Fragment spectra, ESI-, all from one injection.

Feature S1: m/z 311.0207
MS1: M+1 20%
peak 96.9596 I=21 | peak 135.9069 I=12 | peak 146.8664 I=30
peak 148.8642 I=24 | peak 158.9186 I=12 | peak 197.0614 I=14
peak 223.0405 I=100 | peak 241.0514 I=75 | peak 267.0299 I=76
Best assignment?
C16H7O7-; most likely C16H8O7 as [M-H]-. No structure assigned. Retention time: 47 s. Energy setting: 25.

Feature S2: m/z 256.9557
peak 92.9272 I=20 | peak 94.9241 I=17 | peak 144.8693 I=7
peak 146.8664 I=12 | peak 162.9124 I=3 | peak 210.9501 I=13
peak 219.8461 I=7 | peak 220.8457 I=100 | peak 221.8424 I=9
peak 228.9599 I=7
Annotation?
Reads as inorganic or metal-containing ion. Confidence 0.80. The spectrum may be mixed. Retention time: 47 s. Energy setting: 25.

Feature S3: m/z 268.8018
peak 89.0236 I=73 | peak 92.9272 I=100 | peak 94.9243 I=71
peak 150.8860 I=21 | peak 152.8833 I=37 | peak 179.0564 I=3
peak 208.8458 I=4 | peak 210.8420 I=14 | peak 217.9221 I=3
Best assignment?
Reads as inorganic or metal-containing ion. Confidence 0.80. Retention time: 50 s. Energy setting: 25.

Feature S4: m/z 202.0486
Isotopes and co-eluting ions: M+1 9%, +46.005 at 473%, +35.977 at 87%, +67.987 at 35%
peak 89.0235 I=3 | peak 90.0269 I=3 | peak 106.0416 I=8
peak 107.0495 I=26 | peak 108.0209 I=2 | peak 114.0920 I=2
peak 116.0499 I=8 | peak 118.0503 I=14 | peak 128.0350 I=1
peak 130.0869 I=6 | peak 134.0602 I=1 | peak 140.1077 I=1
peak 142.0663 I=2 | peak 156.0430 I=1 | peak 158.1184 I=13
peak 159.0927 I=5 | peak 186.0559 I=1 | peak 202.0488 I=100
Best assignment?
No confident formula. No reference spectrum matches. Retention time: 52 s. Energy setting: 25.

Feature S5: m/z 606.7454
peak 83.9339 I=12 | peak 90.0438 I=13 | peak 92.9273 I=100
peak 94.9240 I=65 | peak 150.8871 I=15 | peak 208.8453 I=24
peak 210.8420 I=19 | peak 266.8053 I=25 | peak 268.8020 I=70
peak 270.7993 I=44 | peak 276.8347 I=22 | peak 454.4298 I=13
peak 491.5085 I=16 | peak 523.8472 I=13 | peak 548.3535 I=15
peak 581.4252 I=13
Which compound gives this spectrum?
Reads as inorganic or metal-containing ion. Confidence 0.65. Retention time: 49 s. Energy setting: 25.

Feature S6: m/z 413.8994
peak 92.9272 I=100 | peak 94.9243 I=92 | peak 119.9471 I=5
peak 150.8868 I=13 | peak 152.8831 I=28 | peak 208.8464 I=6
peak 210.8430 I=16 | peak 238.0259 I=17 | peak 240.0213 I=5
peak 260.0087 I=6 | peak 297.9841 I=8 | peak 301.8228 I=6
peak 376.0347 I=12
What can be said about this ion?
Reads as inorganic or metal-containing ion. Confidence 0.65. Retention time: 49 s. Energy setting: 25.

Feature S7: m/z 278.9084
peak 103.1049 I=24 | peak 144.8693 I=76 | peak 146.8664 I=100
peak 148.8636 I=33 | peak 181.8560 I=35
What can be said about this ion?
Reads as inorganic or metal-containing ion. Confidence 0.65. The spectrum may be mixed. Retention time: 46 s. Energy setting: 25.

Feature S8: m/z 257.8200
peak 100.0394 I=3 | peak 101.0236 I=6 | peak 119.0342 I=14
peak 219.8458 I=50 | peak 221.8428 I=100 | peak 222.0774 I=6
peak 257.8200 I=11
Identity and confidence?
Reads as inorganic or metal-containing ion. Confidence 0.80. The spectrum may be mixed. Retention time: 48 s. Energy setting: 25.

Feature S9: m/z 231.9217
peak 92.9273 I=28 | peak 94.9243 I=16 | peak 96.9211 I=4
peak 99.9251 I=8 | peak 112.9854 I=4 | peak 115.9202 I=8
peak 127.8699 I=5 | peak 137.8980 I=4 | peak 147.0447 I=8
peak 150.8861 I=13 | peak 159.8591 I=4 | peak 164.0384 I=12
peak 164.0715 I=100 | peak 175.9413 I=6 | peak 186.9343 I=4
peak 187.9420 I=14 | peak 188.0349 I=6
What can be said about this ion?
Reads as inorganic or metal-containing ion. Confidence 0.80. The spectrum may be mixed. Retention time: 49 s. Energy setting: 25.

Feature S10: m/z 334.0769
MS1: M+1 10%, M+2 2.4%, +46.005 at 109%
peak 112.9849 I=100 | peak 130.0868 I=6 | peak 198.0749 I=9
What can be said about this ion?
Best ion formula, uncertain: C11H13N5NaO6-. Another ion of the same compound would help confirm this. Retention time: 51 s. Energy setting: 25.

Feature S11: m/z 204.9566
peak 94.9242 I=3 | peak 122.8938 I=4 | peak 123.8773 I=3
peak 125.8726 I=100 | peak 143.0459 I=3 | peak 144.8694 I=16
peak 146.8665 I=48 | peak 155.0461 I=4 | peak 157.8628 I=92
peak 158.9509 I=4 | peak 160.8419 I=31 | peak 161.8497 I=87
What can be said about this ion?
Reads as inorganic or metal-containing ion. Confidence 0.65. The spectrum may be mixed. Retention time: 47 s. Energy setting: 25.

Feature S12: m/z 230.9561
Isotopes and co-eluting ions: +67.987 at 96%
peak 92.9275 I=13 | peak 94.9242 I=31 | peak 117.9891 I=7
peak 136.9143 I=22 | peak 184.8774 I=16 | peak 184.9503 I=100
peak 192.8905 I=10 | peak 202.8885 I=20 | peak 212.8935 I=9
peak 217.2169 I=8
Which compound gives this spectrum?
Reads as inorganic or metal-containing ion. Confidence 0.80. Retention time: 47 s. Energy setting: 25.

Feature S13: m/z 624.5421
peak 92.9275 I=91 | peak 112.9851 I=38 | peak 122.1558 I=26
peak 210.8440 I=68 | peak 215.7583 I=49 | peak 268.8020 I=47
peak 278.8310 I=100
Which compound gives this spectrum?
Reads as inorganic or metal-containing ion. Confidence 0.65. Retention time: 51 s. Energy setting: 25.

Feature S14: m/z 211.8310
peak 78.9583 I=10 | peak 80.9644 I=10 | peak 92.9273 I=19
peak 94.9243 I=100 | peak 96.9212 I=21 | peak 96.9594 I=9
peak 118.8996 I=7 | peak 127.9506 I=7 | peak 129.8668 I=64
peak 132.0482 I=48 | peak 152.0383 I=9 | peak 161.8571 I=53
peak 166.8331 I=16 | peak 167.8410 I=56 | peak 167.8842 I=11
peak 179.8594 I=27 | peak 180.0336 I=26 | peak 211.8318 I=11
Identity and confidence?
Reads as inorganic or metal-containing ion. Confidence 0.65. The spectrum may be mixed. Retention time: 47 s. Energy setting: 25.

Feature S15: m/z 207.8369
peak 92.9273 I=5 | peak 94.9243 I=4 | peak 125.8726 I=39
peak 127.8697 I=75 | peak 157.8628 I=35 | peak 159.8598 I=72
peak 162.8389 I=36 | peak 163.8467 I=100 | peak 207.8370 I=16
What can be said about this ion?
Reads as inorganic or metal-containing ion. Confidence 0.80. Retention time: 48 s. Energy setting: 25.

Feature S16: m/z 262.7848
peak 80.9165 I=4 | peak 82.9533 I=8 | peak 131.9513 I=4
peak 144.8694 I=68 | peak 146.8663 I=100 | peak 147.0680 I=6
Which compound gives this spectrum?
Reads as inorganic or metal-containing ion. Confidence 0.65. Retention time: 47 s. Energy setting: 25.

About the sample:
Organism: Homo sapiens
Mass spectrometer: ABI Sciex 6600 TripleTOF
Preparation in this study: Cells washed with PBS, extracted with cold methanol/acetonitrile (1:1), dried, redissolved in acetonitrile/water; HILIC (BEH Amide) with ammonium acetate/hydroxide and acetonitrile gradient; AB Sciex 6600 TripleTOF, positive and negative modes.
Material: Cultured cells
Strain: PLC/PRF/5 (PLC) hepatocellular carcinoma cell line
Genotype: wild type
Run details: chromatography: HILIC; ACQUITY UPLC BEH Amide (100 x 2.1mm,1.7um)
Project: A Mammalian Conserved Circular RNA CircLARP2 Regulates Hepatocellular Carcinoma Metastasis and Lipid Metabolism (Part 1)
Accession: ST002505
